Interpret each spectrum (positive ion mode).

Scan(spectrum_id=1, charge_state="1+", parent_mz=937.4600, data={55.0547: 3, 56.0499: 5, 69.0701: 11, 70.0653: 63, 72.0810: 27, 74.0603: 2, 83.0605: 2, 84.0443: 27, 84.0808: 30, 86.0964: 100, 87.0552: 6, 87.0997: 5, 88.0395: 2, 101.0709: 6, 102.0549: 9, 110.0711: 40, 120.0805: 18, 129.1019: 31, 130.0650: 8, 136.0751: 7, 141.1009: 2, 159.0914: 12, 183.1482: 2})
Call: Low-mass fragments fit 159.0914 C10H11N2+, 130.0650 C9H8N+, 129.1019 C6H13N2O+, 120.0805 C8H10N+, 110.0711 C5H8N3+, 102.0549 C4H8NO2+, 101.0709 C4H9N2O+, 87.0552 C3H7N2O+, 86.0964 C5H12N+, 84.0808 C5H10N+, 84.0443 C4H6NO+, 72.0810 C4H10N+, 70.0653 C4H8N+, 69.0701 C5H9+, 56.0499 C3H6N+. Observed at 5.3 min.

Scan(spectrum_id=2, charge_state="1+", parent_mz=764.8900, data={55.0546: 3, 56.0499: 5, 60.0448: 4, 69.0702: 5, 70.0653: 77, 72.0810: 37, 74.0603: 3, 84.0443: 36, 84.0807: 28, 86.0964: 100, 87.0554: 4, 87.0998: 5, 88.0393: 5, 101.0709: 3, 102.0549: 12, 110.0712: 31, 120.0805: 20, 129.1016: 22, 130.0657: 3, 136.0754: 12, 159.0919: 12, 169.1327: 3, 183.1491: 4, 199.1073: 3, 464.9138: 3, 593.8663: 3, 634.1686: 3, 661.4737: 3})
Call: Low-mass fragments fit 159.0919 C10H11N2+, 136.0754 C8H10NO+, 120.0805 C8H10N+, 110.0712 C5H8N3+, 102.0549 C4H8NO2+, 88.0393 C3H6NO2+, 86.0964 C5H12N+, 84.0807 C5H10N+, 84.0443 C4H6NO+, 72.0810 C4H10N+, 70.0653 C4H8N+, 69.0702 C5H9+. Observed at 5.2 min.

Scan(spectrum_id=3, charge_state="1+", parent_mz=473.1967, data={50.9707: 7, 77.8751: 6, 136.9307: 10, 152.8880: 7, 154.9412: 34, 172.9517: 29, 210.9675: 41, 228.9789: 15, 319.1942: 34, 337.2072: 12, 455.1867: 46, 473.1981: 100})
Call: Precursor loses H2O to 455.1867. Formula candidates: C24H34NaO6S+, score 0.47. Observed at 6.0 min.

Scan(spectrum_id=4, charge_state="1+", parent_mz=313.2151, data={83.0854: (6, "C6H11+"), 93.0698: (8, "C7H9+"), 105.0695: (6, "C8H9+"), 129.0699: (8, "C10H9+ (C11H20O2 lost)"), 141.0690: (8, "C11H9+ (C10H20O2 lost)"), 143.0852: (11, "C11H11+ (C10H18O2 lost)"), 155.0857: (13, "C12H11+ (C9H18O2 lost)"), 166.8314: 6, 167.0858: (7, "C13H11+ (C8H18O2 lost)"), 169.1012: (31, "C13H13+ (C8H16O2 lost)"), 173.9096: 6, 174.8997: 7, 183.1169: (18, "C14H15+ (C7H14O2 lost)"), 192.9104: 8, 193.1004: 8, 211.1125: 10, 211.1650: 6, 218.8678: 9, 237.1629: (10, "C18H21+ (C3H8O2 lost)"), 239.1791: (100, "C18H23+ (C3H6O2 lost)"), 240.1821: 8, 248.9005: 28, 253.1946: (11, "C19H25+ (C2H4O2 lost)"), 255.1041: 6, 263.1796: (9, "C20H23+ (CH6O2 lost)"), 266.9093: 9, 281.1891: (28, "C20H25O+ (CH4O lost)"), 313.2144: (94, "C21H29O2+ precursor")})
Call: Best ion formula, uncertain: C21H29O2+. Confidence 0.81. Observed at 5.9 min.

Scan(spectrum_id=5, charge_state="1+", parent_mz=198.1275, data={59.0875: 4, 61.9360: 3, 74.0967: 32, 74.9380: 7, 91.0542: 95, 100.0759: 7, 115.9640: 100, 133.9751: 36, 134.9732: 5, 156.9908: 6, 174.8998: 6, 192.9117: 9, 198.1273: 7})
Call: The ion is C14H16N+. Much of the strong signal is not assigned to this ion. Observed at 7.3 min.

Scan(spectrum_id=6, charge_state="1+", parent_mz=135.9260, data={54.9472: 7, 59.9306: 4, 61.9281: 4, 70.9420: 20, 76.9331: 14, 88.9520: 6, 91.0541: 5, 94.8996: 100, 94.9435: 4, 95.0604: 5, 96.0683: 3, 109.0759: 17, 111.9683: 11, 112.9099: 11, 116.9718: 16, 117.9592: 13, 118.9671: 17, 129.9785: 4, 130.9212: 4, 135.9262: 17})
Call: Likely inorganic or metal-containing ion. Confidence 0.80. Observed at 11.9 min.

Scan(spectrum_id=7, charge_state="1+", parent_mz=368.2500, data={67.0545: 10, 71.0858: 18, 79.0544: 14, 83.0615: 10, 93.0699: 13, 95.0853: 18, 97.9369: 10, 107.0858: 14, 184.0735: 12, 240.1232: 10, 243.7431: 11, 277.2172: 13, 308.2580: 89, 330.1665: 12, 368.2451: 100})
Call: Low-mass fragments fit 107.0858 C8H11+, 95.0853 C7H11+, 93.0699 C7H9+, 79.0544 C6H7+, 71.0858 C5H11+, 67.0545 C5H7+. Observed at 5.0 min.

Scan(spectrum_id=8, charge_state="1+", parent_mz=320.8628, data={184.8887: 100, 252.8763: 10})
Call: Likely inorganic or metal-containing ion. Confidence 0.80. Observed at 11.8 min.

Scan(spectrum_id=9, charge_state="1+", parent_mz=510.3909, data={60.0812: 4, 86.0964: (10, "C5H12N+"), 88.0392: 2, 104.1068: (100, "C5H14NO+"), 124.9994: (6, "C2H6O4P+"), 184.0731: (14, "C5H15NO4P+"), 510.3909: (10, "C26H57NO6P+ precursor")})
Call: Likely formula C26H56NO6P ([M+H]+, ion C26H57NO6P+). Confidence 0.90. Observed at 7.0 min.

Scan(spectrum_id=10, charge_state="1+", parent_mz=133.1008, data={59.9306: 3, 64.9275: 3, 67.0545: (6, "C5H7+ (C5H6 lost)"), 74.9378: 3, 79.0543: (7, "C6H7+ (C4H6 lost)"), 89.0018: 27, 90.0007: 3, 91.0541: (100, "C7H7+ (C3H6 lost)"), 92.0573: 6, 92.8997: 6, 92.9042: 2, 98.0071: 11, 99.0061: 2, 105.0697: (78, "C8H9+ (C2H4 lost)"), 106.0729: 2, 115.9635: 6, 117.9594: 5, 118.9672: 5, 123.9639: 3, 131.0855: 2, 133.1009: (81, "C10H13+ precursor")})
Call: Likely formula C10H14O ([M+H-H2O]+, ion C10H13+). A better scan would help confirm this. Confidence 0.89. Observed at 6.7 min.
Chance of each structure for C10H14O [M+H-H2O]+: 4-tert-Butylphenol, CC(C)(C)c1ccc(O)cc1 (12%); p-Cymen-8-ol, Cc1ccc(C(C)(C)O)cc1 (4%); Cuminyl alcohol, CC(C)c1ccc(CO)cc1 (3%); other (81%)

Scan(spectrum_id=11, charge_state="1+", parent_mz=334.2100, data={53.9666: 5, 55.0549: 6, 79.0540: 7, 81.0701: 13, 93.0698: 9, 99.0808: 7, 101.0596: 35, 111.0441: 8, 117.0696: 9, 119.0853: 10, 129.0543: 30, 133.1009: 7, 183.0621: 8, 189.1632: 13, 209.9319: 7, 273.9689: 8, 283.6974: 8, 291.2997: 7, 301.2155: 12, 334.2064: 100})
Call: Low-mass fragments fit 133.1009 C10H13+, 129.0543 C6H9O3+, 119.0853 C9H11+, 117.0696 C9H9+, 111.0441 C6H7O2+, 101.0596 C5H9O2+, 99.0808 C6H11O+, 93.0698 C7H9+, 81.0701 C6H9+, 79.0540 C6H7+. Observed at 5.9 min.

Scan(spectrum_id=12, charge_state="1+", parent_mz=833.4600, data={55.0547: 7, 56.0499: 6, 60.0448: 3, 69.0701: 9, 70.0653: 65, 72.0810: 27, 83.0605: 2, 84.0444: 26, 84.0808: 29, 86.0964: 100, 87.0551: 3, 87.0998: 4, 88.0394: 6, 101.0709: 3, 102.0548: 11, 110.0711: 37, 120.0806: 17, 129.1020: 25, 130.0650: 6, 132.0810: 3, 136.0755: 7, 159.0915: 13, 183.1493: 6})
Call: Low-mass fragments fit 159.0915 C10H11N2+, 136.0755 C8H10NO+, 130.0650 C9H8N+, 129.1020 C6H13N2O+, 120.0806 C8H10N+, 110.0711 C5H8N3+, 102.0548 C4H8NO2+, 88.0394 C3H6NO2+, 86.0964 C5H12N+, 84.0808 C5H10N+, 84.0444 C4H6NO+, 72.0810 C4H10N+, 70.0653 C4H8N+, 69.0701 C5H9+, 56.0499 C3H6N+, 55.0547 C4H7+. Observed at 5.3 min.

Scan(spectrum_id=13, charge_state="1+", parent_mz=403.2813, data={52.1550: 3, 53.4208: 3, 56.5259: 3, 66.3084: 3, 73.8438: 3, 77.3256: 3, 81.4175: 3, 83.4238: 3, 84.7979: 3, 273.5165: 3, 385.2706: (100, "C23H38NaO3+ (H2O lost)"), 386.2751: 12, 403.2808: (77, "C23H40NaO4+ precursor")})
Call: Best ion formula, uncertain: C23H40NaO4+. A better scan would help confirm this. Confidence 0.84. Observed at 8.0 min.

Scan(spectrum_id=14, charge_state="1+", parent_mz=327.2005, data={67.0615: 4, 74.0110: 4, 89.0597: (100, "C4H9O2+"), 93.1297: 4, 133.0856: (46, "C6H13O3+ (C8H18O5 lost)"), 141.1811: 4})
Call: [M+H]+ of C14H30O8; best candidate, uncertain: heptaethylene glycol, OCCOCCOCCOCCOCCOCCOCCO. Confidence 0.62. Observed at 7.8 min.
Chance of each structure for C14H30O8 [M+H]+: heptaethylene glycol, OCCOCCOCCOCCOCCOCCOCCO (62%); other (38%)

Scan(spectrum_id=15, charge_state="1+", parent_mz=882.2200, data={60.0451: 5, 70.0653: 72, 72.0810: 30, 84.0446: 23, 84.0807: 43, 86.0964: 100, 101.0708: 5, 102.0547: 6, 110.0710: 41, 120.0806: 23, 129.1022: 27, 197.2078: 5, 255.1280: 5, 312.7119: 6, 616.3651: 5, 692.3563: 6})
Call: Low-mass fragments fit 129.1022 C6H13N2O+, 120.0806 C8H10N+, 110.0710 C5H8N3+, 102.0547 C4H8NO2+, 101.0708 C4H9N2O+, 86.0964 C5H12N+, 84.0807 C5H10N+, 84.0446 C4H6NO+, 72.0810 C4H10N+, 70.0653 C4H8N+. Observed at 5.9 min.

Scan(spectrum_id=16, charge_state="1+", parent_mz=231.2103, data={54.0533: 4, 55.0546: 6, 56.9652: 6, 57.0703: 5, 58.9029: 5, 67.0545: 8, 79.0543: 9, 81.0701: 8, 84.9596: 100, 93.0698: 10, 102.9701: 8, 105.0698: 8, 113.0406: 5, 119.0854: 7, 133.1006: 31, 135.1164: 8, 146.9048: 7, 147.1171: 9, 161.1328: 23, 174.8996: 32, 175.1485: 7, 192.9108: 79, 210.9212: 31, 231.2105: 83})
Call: The ion is C17H27+. A better scan would help confirm this. Much of the strong signal is not assigned to this ion. Observed at 6.6 min.

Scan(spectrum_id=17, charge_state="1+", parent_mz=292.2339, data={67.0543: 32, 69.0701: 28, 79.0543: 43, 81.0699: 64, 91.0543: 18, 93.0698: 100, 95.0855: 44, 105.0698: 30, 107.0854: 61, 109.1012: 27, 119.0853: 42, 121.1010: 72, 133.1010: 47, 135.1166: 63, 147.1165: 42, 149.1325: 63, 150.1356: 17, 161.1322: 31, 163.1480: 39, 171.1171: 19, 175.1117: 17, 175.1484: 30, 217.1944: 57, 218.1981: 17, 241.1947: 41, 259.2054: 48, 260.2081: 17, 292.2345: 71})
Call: Best ion formula, uncertain: C19H31O2+. The selected precursor is its M+1 isotope peak. Confidence 0.76. Observed at 6.4 min.

Scan(spectrum_id=18, charge_state="1+", parent_mz=421.2549, data={72.8897: 2, 94.8765: 2, 139.0464: 2, 225.1103: (2, "C10H18NaO4+ (C12H20O2 lost)"), 253.1039: (13, "C11H18NaO5+ (C11H20O lost)"), 361.3968: 2, 421.2566: (100, "C22H38NaO6+ precursor")})
Call: Best ion formula, uncertain: C22H38NaO6+. Confidence 0.77. Observed at 5.7 min.

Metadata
Source: Mus musculus
Acquired on: Q Exactive
Preparation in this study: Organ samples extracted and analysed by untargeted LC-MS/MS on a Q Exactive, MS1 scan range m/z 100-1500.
Sex: female
Dataset: ABX 3D Mouse Plates 22-28
Accession: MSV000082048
